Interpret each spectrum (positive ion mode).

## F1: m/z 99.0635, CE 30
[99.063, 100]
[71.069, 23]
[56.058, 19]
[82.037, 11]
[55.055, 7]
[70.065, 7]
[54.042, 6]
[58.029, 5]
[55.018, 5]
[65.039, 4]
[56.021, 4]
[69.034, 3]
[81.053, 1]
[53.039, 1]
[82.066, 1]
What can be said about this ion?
Composition C5H8NO+; not identified further. What was isolated is the M+1 isotope of that ion. tR 1.2 min.

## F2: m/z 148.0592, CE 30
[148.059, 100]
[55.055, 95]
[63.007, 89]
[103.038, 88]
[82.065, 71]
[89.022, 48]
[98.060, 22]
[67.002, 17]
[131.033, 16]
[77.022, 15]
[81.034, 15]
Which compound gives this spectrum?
Mass differences fit NH3 to 131.033, CH3NO to 103.038. Small ions: 98.060 C5H8NO+, 82.065 C5H8N+, 81.034 C5H5O+. tR 1.2 min.

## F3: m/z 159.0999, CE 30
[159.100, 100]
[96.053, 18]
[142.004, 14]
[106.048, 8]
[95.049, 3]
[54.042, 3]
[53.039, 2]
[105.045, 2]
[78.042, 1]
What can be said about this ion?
Not annotated. tR 1.2 min.

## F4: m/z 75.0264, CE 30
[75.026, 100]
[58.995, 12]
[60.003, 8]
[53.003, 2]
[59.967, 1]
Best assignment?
Composition C3H7S+; not identified further. Possibly formed in the source. Confidence 0.98. tR 1.2 min.
Peak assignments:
58.995 = C2H3S+ (loss of CH4)
75.026 = C3H7S+ precursor

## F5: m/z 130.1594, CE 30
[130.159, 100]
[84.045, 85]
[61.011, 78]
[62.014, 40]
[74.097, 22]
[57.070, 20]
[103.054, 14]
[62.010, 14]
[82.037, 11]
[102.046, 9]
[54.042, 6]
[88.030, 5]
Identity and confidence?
Ion formula probably C8H20N+. The spectrum may be mixed. tR 1.3 min.

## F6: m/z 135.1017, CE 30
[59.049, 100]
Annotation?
Ion C6H15O3+, likely [M+H]+ of C6H14O3; structure open. Confidence 0.84. tR 1.3 min.
Peak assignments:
59.049 = C3H7O+ (loss of C3H8O2)
Possible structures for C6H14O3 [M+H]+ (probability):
1,2,6-Hexanetriol, OCCCCC(O)CO (16%)
Diglyme, COCCOCCOC (13%)
poly(propylene glycol) macromolecule, CC(O)COC(C)CO (7%)
something else (64%)

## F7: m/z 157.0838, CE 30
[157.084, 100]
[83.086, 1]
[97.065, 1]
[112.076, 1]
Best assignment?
Ion C6H14NaO3+, likely [M+Na]+ of C6H14O3; structure open. This ion alone may not settle the call. Confidence 0.78. tR 1.3 min.
Peak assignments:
83.086 = C6H11+ (loss of H3NaO3)
97.065 = C6H9O+ (loss of H5NaO2)
157.084 = C6H14NaO3+ precursor

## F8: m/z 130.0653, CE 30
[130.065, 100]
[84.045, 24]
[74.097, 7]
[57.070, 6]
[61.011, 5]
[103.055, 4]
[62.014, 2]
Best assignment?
Ion formula probably C9H8N+. The spectrum may be mixed. tR 1.3 min.

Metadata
Source: Arabidopsis thaliana
Instrument: Thermo Q Exactive HF hybrid Orbitrap
Method: HILIC amide, positive mode
Material: plant tissue
Study: Arabidopsis Nit1 knockout metabolomics
